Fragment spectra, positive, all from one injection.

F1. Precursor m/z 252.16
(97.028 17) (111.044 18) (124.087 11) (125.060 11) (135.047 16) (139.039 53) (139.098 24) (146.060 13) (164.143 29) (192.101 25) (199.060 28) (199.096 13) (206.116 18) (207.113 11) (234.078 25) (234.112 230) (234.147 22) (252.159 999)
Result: Low-mass fragments fit 164.143 C11H18N+, 139.039 C7H7O3+, 111.044 C6H7O2+, 97.028 C5H5O2+. Eluted at 1.7 min.

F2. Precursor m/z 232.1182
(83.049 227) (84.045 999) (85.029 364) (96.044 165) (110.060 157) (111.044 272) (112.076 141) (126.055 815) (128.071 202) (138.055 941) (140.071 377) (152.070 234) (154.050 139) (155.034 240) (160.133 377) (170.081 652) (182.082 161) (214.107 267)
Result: Low-mass fragments fit 170.081 C8H12NO3+, 160.133 C8H18NO2+, 140.071 C7H10NO2+, 128.071 C6H10NO2+, 126.055 C6H8NO2+, 112.076 C6H10NO+, 111.044 C6H7O2+, 110.060 C6H8NO+, 96.044 C5H6NO+, 85.029 C4H5O2+, 84.045 C4H6NO+, 83.049 C5H7O+. Eluted at 1.7 min.

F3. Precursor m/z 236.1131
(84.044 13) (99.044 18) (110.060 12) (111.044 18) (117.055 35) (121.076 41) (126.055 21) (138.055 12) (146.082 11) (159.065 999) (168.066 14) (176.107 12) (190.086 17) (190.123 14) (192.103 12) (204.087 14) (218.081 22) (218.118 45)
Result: Low-mass fragments fit 159.065 C7H11O4+. Eluted at 1.7 min.

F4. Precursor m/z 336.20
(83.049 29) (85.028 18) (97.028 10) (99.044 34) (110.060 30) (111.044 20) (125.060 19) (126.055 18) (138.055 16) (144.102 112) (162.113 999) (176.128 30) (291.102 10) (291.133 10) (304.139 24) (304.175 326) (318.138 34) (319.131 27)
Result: Low-mass fragments fit 162.113 C7H16NO3+, 144.102 C7H14NO2+. Eluted at 1.7 min.

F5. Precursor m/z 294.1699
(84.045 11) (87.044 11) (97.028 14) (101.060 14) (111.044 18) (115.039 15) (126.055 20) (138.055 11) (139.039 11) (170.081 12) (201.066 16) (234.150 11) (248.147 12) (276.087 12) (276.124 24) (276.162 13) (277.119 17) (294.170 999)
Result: Low-mass fragments fit 170.081 C8H12NO3+, 139.039 C7H7O3+, 138.055 C7H8NO2+, 126.055 C6H8NO2+, 115.039 C5H7O3+, 111.044 C6H7O2+, 101.060 C5H9O2+, 97.028 C5H5O2+, 87.044 C4H7O2+. Eluted at 1.7 min.

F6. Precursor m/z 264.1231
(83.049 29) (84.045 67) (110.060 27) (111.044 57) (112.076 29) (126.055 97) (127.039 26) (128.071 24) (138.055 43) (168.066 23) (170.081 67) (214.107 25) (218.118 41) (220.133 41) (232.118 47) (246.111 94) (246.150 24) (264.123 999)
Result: Low-mass fragments fit 170.081 C8H12NO3+, 168.066 C8H10NO3+, 138.055 C7H8NO2+, 128.071 C6H10NO2+, 127.039 C6H7O3+, 126.055 C6H8NO2+, 112.076 C6H10NO+, 111.044 C6H7O2+, 110.060 C6H8NO+, 84.045 C4H6NO+, 83.049 C5H7O+. Eluted at 1.7 min.

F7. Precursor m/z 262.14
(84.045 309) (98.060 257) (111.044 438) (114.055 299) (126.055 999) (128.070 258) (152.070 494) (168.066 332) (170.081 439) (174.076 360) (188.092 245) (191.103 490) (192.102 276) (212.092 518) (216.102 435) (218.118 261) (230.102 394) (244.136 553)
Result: Low-mass fragments fit 174.076 C7H12NO4+, 170.081 C8H12NO3+, 168.066 C8H10NO3+, 152.070 C8H10NO2+, 128.070 C6H10NO2+, 126.055 C6H8NO2+, 114.055 C5H8NO2+, 111.044 C6H7O2+, 98.060 C5H8NO+, 84.045 C4H6NO+. Eluted at 1.7 min.

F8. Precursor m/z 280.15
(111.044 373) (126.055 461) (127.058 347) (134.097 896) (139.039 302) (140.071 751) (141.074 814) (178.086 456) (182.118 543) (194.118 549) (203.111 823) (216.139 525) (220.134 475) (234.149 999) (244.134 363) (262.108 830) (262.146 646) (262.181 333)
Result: Low-mass fragments fit 126.055 C6H8NO2+, 111.044 C6H7O2+. Eluted at 1.8 min.

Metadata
Source given for the study: environmental samples
Mass spectrometer: Q Exactive
Preparation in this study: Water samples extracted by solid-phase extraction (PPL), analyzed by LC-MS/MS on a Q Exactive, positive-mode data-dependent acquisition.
Setting: coral reef, Moorea
Extract: solid-phase extraction (PPL)
Material: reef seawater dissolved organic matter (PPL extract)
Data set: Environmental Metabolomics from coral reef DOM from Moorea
